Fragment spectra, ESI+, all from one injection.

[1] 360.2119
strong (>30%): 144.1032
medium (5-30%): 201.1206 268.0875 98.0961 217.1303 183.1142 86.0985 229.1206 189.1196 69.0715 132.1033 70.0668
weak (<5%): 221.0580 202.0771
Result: Ion formula probably C16H30N3O6+. The call may need more than this one scan. Eluted at 641 s.
Fragment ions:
- 98.0961 C6H12N+
- 144.1032 C7H14NO2+
- 183.1142 C9H15N2O2+ (C7H15NO4 lost)

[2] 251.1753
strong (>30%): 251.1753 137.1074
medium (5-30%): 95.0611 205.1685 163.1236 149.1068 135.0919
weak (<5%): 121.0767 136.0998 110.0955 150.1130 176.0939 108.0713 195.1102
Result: Ion C14H23N2O2+, likely [M+H]+ of C14H22N2O2; structure open. Eluted at 643 s.
Fragment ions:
- 95.0611 C5H7N2+ (C9H16O2 lost)
- 121.0767 C7H9N2+ (C7H14O2 lost)
- 135.0919 C8H11N2+ (C6H12O2 lost)
- 137.1074 C8H13N2+ (C6H10O2 lost)
- 149.1068 C9H13N2+ (C5H10O2 lost)
- 163.1236 C10H15N2+ (C4H8O2 lost)
- 251.1753 C14H23N2O2+ (precursor)

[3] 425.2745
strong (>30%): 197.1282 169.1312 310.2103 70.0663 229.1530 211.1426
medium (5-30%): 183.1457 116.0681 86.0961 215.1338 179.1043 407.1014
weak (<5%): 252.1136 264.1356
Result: Small ions: 86.0961 C5H12N+, 70.0663 C4H8N+. Often a marker: 70.0663 (proline immonium); isomers are possible. No formula scored well. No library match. Eluted at 643 s.

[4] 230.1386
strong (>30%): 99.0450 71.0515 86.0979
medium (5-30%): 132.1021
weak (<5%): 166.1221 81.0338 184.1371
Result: Ion C11H20NO4+, likely [M+H]+ of C11H19NO4; structure open. Likely class: Carboxylic acids and derivatives. A better scan would help confirm this. Eluted at 644 s.
Fragment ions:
- 99.0450 C5H7O2+ (C6H13NO2 lost)
- 132.1021 C6H14NO2+ (C5H6O2 lost)
Structure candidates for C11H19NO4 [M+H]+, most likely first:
- 0.21 4-methyl-2-(4-oxopentanoylamino)pentanoic acid, CC(=O)CCC(=O)NC(CC(C)C)C(=O)O
- 0.03 3-methyl-2-(4-oxopentanoylamino)pentanoic acid, CCC(C)C(NC(=O)CCC(C)=O)C(=O)O (in silico)
- 0.76 none of these

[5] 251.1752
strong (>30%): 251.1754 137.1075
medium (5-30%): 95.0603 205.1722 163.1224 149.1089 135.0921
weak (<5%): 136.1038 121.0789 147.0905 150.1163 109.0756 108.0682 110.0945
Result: Ion C14H23N2O2+, likely [M+H]+ of C14H22N2O2; structure open. Eluted at 644 s.
Fragment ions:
- 95.0603 C5H7N2+ (C9H16O2 lost)
- 135.0921 C8H11N2+ (C6H12O2 lost)
- 137.1075 C8H13N2+ (C6H10O2 lost)
- 163.1224 C10H15N2+ (C4H8O2 lost)
- 251.1754 C14H23N2O2+ (precursor)

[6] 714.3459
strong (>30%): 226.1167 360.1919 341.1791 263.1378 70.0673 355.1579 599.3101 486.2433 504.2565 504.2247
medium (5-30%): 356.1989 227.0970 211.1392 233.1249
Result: Ion C34H48N7O10+, likely [M+H]+ of C34H47N7O10; structure open. A better scan would help confirm this. Eluted at 644 s.
Fragment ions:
- 233.1249 C8H17N4O4+
- 486.2433 C22H36N3O9+
- 599.3101 C31H43N4O8+ (C3H5N3O2 lost)

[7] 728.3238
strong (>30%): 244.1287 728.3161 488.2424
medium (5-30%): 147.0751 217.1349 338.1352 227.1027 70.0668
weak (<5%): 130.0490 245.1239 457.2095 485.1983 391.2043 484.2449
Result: No formula scored well. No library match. Eluted at 645 s.

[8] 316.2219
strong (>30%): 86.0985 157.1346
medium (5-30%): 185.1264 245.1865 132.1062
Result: Composition C15H30N3O4+; not identified further. A better scan would help confirm this. Much of the strong signal is not assigned to this ion. Eluted at 651 s.

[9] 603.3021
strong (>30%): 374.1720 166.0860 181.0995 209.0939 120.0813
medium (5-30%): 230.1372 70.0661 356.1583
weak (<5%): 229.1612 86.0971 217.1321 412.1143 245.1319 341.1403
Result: Small ions: 120.0813 C8H10N+, 70.0661 C4H8N+. Often a marker: 120.0813 (phenylalanine immonium); isomers are possible. No formula scored well. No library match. Eluted at 652 s.

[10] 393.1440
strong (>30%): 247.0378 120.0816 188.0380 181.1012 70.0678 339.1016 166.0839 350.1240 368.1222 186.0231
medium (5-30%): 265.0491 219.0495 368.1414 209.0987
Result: Small ions: 120.0816 C8H10N+. Often a marker: 120.0816 (phenylalanine immonium); isomers are possible. No formula scored well. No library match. Eluted at 652 s.

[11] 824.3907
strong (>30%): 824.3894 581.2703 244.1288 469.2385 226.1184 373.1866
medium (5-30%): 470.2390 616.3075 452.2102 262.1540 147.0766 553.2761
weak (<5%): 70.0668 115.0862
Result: Small ions: 147.0766 C5H11N2O3+, 115.0862 C5H11N2O+. No formula scored well. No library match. Eluted at 653 s.

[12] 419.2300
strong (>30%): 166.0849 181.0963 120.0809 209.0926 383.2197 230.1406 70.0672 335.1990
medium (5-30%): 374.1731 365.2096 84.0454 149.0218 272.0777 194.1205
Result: Ion formula probably C21H31N4O5+. Eluted at 654 s.
Fragment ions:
- 84.0454 C4H6NO+
- 120.0809 C8H10N+
- 181.0963 C9H13N2O2+
- 209.0926 C10H13N2O3+
- 230.1406 C11H20NO4+ (C10H11N3O lost)
- 335.1990 C18H27N2O4+ (C3H4N2O lost)
- 365.2096 C19H29N2O5+ (C2H2N2 lost)
- 374.1731 C19H24N3O5+ (C2H7N lost)

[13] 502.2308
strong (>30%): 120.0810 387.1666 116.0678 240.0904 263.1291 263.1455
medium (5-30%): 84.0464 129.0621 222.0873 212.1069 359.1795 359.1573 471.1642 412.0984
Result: Ion formula probably C24H32N5O7+. Another ion of the same compound would help confirm this. Eluted at 654 s.
Fragment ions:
- 120.0810 C8H10N+
- 212.1069 C14H14NO+
- 222.0873 C10H12N3O3+
- 240.0904 C14H12N2O2+•
- 359.1573 C14H23N4O7+ (C10H9N lost)
- 387.1666 C19H23N4O5+ (C5H9NO2 lost)

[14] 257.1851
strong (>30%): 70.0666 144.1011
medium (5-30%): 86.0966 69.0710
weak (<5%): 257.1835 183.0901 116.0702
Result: Ion C13H25N2O3+, likely [M+H]+ of C13H24N2O3; structure open. Eluted at 657 s.
Fragment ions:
- 69.0710 C5H9+ (C8H16N2O3 lost)
- 86.0966 C5H12N+ (C8H13NO3 lost)
- 144.1011 C7H14NO2+ (C6H11NO lost)
- 257.1835 C13H25N2O3+ (precursor)
Structure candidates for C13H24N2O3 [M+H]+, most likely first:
- 0.45 CCOC(=O)C1CCCN1C(=O)C(N)C(C)CC
- 0.55 none of these

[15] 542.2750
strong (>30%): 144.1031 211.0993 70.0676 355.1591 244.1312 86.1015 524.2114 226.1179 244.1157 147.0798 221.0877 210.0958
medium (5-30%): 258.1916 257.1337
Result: Small ions: 144.1031 C7H14NO2+. No formula scored well. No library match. Eluted at 657 s.

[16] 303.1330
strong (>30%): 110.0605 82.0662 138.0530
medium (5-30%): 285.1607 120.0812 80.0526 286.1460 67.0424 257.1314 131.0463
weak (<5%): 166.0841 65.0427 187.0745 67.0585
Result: Ion C16H19N2O4+, likely [M+H]+ of C16H18N2O4; structure open. A better scan would help confirm this. Eluted at 660 s.
Fragment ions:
- 82.0662 C5H8N+
- 110.0605 C6H8NO+ (C10H11NO3 lost)
- 120.0812 C8H10N+ (C8H9NO4 lost)
- 131.0463 C4H7N2O3+ (C12H12O lost)

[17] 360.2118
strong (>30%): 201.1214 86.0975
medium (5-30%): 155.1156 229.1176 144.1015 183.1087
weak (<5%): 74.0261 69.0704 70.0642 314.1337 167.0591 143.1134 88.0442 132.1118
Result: Ion formula probably C16H30N3O6+. A better scan would help confirm this. Eluted at 660 s.

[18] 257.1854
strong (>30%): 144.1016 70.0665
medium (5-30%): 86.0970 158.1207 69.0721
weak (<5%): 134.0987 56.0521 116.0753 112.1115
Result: Ion C13H25N2O3+, likely [M+H]+ of C13H24N2O3; structure open. A better scan would help confirm this. Eluted at 661 s.
Fragment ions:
- 86.0970 C5H12N+ (C8H13NO3 lost)
- 144.1016 C7H14NO2+ (C6H11NO lost)

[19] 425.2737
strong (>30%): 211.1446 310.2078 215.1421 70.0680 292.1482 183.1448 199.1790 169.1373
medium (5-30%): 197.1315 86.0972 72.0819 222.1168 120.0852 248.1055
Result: Small ions: 86.0972 C5H12N+, 72.0819 C4H10N+. Often a marker: 86.0972 (leucine or isoleucine immonium); isomers are possible. No formula scored well. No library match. Eluted at 661 s.

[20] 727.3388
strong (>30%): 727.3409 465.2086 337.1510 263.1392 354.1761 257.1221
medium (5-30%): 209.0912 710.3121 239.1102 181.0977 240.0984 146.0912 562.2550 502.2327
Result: Precursor loses NH3 to 710.3121. Tentative formulas, best first: C33H51N4O14+ 0.37. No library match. Eluted at 661 s.

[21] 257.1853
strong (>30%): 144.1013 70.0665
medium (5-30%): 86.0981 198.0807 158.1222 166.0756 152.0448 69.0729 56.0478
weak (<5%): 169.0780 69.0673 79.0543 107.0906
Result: Ion formula probably C13H25N2O3+. A better scan would help confirm this. Eluted at 662 s.

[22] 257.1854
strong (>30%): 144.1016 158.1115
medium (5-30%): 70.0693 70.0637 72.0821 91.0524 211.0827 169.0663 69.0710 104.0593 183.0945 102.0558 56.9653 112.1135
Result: Ion C13H25N2O3+, likely [M+H]+ of C13H24N2O3; structure open. Eluted at 663 s.

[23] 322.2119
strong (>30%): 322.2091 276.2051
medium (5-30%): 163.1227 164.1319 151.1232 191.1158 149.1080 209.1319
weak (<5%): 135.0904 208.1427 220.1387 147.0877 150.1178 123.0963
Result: Small ions: 163.1227 C10H15N2+, 151.1232 C9H15N2+. No formula scored well. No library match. Eluted at 664 s.

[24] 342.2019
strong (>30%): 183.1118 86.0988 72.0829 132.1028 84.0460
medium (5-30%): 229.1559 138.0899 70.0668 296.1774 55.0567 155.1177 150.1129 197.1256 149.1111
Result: Ion formula probably C16H28N3O5+. Another ion of the same compound would help confirm this. Eluted at 664 s.

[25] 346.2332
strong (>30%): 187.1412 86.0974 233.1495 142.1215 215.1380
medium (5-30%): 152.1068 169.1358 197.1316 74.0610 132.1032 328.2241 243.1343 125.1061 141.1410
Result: Composition C16H32N3O5+; not identified further. Likely class: Polypeptides. Eluted at 668 s.
Fragment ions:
- 74.0610 C3H8NO+
- 86.0974 C5H12N+
- 132.1032 C6H14NO2+
- 152.1068 C9H14NO+ (C7H18N2O4 lost)
- 197.1316 C15H17+ (CH15N3O5 lost)
- 215.1380 C10H19N2O3+ (C6H13NO2 lost)
- 233.1495 C10H21N2O4+ (C6H11NO lost)
- 243.1343 C11H19N2O4+ (C5H13NO lost)
- 328.2241 C16H30N3O4+ (H2O lost)

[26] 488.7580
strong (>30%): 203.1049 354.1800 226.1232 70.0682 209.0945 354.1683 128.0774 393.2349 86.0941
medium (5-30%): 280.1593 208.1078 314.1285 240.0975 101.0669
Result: No formula scored well. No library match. Eluted at 668 s.

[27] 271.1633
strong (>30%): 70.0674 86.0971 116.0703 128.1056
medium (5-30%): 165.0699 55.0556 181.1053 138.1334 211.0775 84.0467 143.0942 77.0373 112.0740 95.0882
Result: Ion formula probably C13H23N2O4+. A better scan would help confirm this. Eluted at 670 s.

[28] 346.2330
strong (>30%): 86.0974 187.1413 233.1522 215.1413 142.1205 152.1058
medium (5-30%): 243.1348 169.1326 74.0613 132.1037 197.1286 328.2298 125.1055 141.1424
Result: Ion formula probably C16H32N3O5+. The call may need more than this one scan. Eluted at 670 s.

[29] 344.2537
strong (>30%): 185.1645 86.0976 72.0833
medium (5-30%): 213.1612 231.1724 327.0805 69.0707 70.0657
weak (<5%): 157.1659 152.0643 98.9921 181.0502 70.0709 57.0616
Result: [M+H]+ of C17H33N3O4; a weak lead is Val-Leu-Ile, CCC(C)C(NC(=O)C(CC(C)C)NC(=O)C(N)C(C)C)C(=O)O or something close to it. Eluted at 671 s.
Fragment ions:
- 69.0707 C5H9+
- 70.0657 C4H8N+
- 86.0976 C5H12N+
- 185.1645 C10H21N2O+ (C7H13NO3 lost)
- 213.1612 C11H21N2O2+ (C6H13NO2 lost)
- 231.1724 C14H21N3+•
Structure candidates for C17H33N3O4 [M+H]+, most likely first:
- 0.06 Val-Ile-Ile, CCC(C)C(NC(=O)C(NC(=O)C(N)C(C)C)C(C)CC)C(=O)O
- 0.04 Val-Ile-Leu, CCC(C)C(NC(=O)C(N)C(C)C)C(=O)NC(CC(C)C)C(=O)O
- 0.03 Val-Leu-Ile, CCC(C)C(NC(=O)C(CC(C)C)NC(=O)C(N)C(C)C)C(=O)O
- 0.87 none of these

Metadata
Source given for the study: vinegar
Acquired on: Agilent 5977B,  TripleTOF5600
This injection: material: commercial vinegar
Dataset: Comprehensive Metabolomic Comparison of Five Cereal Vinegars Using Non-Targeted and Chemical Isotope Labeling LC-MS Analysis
